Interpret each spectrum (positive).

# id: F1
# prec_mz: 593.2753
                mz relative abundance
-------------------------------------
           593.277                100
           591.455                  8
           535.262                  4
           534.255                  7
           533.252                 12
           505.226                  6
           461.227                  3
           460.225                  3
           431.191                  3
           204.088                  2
Tentative composition C35H37N4O5+. Observed at 10.4 min.

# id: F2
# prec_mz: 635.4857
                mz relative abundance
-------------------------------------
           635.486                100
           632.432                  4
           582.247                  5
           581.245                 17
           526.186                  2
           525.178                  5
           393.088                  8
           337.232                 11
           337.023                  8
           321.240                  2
Tentative composition C36H68NaO7+. A better scan would help confirm this. Observed at 10.4 min.

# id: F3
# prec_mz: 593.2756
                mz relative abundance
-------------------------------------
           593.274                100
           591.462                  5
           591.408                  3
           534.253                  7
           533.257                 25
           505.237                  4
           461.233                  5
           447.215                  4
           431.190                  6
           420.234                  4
Tentative composition C35H37N4O5+. Observed at 10.4 min.

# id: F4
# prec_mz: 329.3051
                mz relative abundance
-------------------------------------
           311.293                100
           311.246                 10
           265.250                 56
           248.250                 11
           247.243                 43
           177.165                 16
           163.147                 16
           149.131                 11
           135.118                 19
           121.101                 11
Composition C20H41O3+; not identified further. A better scan would help confirm this. Observed at 10.4 min.

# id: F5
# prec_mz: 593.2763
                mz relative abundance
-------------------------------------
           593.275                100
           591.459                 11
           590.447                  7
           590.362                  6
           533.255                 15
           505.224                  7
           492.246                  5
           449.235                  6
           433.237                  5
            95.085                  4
Tentative composition C35H37N4O5+. A better scan would help confirm this. Observed at 10.4 min.

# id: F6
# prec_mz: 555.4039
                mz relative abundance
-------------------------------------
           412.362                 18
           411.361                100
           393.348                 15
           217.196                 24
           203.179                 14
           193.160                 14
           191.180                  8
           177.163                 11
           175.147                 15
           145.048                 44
Tentative composition C35H55O5+. A better scan would help confirm this. Observed at 10.4 min.
Assigned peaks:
- 175.147 = C13H19+
- 177.163 = C13H21+
- 191.180 = C14H23+
- 203.179 = C15H23+
- 411.361 = C29H47O+

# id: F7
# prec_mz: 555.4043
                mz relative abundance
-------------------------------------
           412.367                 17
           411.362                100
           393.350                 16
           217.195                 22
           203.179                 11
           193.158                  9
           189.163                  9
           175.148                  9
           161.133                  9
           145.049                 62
Tentative composition C35H55O5+. Observed at 10.4 min.
Assigned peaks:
- 145.049 = C6H9O4+
- 175.148 = C13H19+
- 189.163 = C14H21+
- 193.158 = C13H21O+
- 203.179 = C15H23+
- 217.195 = C16H25+
- 393.350 = C29H45+
- 411.362 = C29H47O+

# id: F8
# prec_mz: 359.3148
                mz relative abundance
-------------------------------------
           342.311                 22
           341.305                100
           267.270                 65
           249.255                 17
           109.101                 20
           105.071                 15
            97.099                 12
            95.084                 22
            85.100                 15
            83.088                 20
Composition C21H43O4+; not identified further. A better scan would help confirm this. Observed at 10.4 min.

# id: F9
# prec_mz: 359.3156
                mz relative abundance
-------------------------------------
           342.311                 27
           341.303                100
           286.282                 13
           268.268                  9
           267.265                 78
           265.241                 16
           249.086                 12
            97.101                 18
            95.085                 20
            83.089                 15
Composition C21H43O4+; not identified further. A better scan would help confirm this. Observed at 10.4 min.
Assigned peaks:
- 95.085 = C7H11+
- 97.101 = C7H13+
- 341.303 = C21H41O3+ (H2O lost)

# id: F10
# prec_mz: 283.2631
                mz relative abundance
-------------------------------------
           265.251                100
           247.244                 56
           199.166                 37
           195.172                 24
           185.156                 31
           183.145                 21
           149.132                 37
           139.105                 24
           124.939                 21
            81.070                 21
Composition C18H35O2+; not identified further. Much of the strong signal is not assigned to this ion. Observed at 10.5 min.

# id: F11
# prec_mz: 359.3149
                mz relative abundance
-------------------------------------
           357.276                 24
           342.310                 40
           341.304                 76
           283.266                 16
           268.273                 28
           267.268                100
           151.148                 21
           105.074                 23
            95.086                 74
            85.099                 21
Composition C21H43O4+; not identified further. A better scan would help confirm this. Observed at 10.5 min.

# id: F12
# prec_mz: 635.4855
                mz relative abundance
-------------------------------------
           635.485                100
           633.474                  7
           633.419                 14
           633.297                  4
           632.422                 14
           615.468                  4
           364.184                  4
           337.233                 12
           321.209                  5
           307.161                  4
Tentative composition C36H68NaO7+. Observed at 10.5 min.

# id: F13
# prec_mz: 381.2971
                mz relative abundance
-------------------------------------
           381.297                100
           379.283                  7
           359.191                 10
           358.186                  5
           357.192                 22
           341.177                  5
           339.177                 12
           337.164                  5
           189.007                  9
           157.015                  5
Tentative composition C21H42NaO4+. A better scan would help confirm this. Observed at 10.5 min.

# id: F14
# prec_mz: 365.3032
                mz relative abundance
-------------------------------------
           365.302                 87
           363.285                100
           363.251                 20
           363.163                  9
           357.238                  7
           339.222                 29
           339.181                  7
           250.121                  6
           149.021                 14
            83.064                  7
Tentative composition C21H42NaO3+. A better scan would help confirm this. Observed at 10.5 min.

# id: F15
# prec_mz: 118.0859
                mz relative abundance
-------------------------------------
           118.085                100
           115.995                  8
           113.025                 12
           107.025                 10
Composition C5H12NO2+; not identified further. Observed at 10.5 min.

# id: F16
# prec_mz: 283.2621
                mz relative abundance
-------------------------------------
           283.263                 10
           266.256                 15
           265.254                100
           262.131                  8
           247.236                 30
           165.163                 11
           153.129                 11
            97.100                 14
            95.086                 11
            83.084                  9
Tentative composition C18H35O2+. Observed at 10.5 min.

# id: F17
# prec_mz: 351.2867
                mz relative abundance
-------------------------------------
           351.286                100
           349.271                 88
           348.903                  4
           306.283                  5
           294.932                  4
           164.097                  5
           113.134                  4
Composition C20H40NaO3+; not identified further. This ion alone may not settle the call. Observed at 10.5 min.

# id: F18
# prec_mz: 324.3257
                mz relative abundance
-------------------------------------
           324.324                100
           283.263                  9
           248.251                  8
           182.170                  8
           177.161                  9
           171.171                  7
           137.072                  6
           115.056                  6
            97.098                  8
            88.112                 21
Tentative composition C21H42NO+. Observed at 10.5 min.

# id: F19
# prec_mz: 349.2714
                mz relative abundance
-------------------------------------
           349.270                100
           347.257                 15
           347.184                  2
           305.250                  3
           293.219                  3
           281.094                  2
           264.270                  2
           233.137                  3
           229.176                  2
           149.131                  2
Composition C20H38NaO3+; not identified further. This ion alone may not settle the call. Observed at 10.5 min.

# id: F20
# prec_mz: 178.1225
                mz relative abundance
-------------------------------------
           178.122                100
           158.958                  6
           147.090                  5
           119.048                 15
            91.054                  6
Composition C11H16NO+; not identified further. Observed at 10.5 min.

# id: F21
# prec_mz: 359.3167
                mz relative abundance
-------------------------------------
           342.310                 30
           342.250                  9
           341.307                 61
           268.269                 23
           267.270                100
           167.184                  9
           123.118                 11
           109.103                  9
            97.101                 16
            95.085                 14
Composition C21H43O4+; not identified further. A better scan would help confirm this. Observed at 10.6 min.

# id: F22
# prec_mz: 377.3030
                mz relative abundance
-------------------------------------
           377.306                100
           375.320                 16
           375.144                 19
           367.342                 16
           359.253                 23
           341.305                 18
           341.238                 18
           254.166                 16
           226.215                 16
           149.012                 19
Tentative composition C24H41O3+. A better scan would help confirm this. Much of the strong signal is not assigned to this ion. Observed at 10.6 min.

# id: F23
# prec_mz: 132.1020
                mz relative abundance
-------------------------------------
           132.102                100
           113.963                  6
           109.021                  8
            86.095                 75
Ion C6H14NO2+, likely [M+H]+ of C6H13NO2; structure open. Likely class: Carboxylic acids and derivatives. A better scan would help confirm this. Observed at 10.6 min.
Assigned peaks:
- 86.095 = C5H12N+ (CH2O2 lost)
- 132.102 = C6H14NO2+ precursor
Chance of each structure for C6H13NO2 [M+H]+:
- Isoleucine, CCC(C)C(N)C(=O)O 0.27
- Leucine, CC(C)CC(N)C(=O)O 0.04
- other 0.69

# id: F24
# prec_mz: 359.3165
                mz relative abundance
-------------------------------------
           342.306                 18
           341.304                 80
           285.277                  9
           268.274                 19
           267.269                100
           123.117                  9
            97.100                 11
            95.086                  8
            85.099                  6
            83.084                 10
Composition C21H43O4+; not identified further. A better scan would help confirm this. Observed at 10.6 min.

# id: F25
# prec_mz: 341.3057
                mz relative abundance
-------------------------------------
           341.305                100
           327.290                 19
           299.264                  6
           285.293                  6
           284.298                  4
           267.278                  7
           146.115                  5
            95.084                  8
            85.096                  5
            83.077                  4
Tentative composition C21H41O3+. Observed at 10.6 min.

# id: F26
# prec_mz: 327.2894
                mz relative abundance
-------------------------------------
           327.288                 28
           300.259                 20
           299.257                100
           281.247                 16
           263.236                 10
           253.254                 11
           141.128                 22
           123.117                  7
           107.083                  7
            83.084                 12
Tentative composition C20H39O3+. A better scan would help confirm this. Observed at 10.6 min.
Assigned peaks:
- 123.117 = C9H15+
- 141.128 = C9H17O+
- 263.236 = C18H31O+ (C2H8O2 lost)
- 281.247 = C18H33O2+ (C2H6O lost)
- 299.257 = C18H35O3+ (C2H4 lost)
- 327.288 = C20H39O3+ precursor

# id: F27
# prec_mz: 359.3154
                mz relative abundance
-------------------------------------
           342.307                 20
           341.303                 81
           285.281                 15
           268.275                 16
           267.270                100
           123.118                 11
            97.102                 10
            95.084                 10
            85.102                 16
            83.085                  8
Composition C21H43O4+; not identified further. A better scan would help confirm this. Observed at 10.6 min.

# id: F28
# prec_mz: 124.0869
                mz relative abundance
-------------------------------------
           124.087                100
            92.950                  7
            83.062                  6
Composition C6H10N3+; not identified further. A better scan would help confirm this. Observed at 10.6 min.

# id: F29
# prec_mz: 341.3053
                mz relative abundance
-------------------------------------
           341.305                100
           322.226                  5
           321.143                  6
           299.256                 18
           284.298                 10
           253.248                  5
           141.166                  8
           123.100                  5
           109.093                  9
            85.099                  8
Tentative composition C21H41O3+. Observed at 10.6 min.

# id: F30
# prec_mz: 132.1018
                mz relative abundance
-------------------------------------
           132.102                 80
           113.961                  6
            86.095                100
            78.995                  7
Composition C6H14NO2+; not identified further. Observed at 10.6 min.

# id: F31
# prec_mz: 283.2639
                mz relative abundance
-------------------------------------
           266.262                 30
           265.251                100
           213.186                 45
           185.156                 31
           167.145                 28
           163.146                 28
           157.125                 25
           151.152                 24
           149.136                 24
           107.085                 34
Composition C18H35O2+; not identified further. Observed at 10.6 min.

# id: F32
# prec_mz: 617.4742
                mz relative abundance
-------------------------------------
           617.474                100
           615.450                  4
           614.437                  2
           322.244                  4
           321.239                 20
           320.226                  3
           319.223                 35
Ion C36H66NaO6+, likely [M+Na]+ of C36H66O6; structure open. Observed at 10.7 min.
Assigned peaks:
- 319.223 = C18H32NaO3+
- 321.239 = C18H34NaO3+
- 617.474 = C36H66NaO6+ precursor

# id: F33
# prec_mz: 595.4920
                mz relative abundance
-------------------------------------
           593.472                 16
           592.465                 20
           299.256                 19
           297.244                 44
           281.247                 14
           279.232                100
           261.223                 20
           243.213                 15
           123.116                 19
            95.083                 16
Tentative composition C36H67O6+. A better scan would help confirm this. Observed at 10.7 min.
Assigned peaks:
- 123.116 = C9H15+
- 279.232 = C18H31O2+
- 281.247 = C18H33O2+
- 299.256 = C18H35O3+

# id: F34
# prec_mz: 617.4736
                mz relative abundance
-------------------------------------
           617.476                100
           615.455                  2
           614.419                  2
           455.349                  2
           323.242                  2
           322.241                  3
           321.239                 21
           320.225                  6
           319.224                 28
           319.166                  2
Ion C36H66NaO6+, likely [M+Na]+ of C36H66O6; structure open. Observed at 10.7 min.
Assigned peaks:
- 319.224 = C18H32NaO3+
- 321.239 = C18H34NaO3+
- 455.349 = C28H48NaO3+
- 617.476 = C36H66NaO6+ precursor

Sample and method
Organism or sample type: Mus musculus
Instrument: maXis
Antibiotics: none
Method: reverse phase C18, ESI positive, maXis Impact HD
Time: 2-3 months
Material: feces
Health: TGFbrko
Treatment: normal chow diet
Extract: ethanol-water (9:1)
Strain: FVB
Data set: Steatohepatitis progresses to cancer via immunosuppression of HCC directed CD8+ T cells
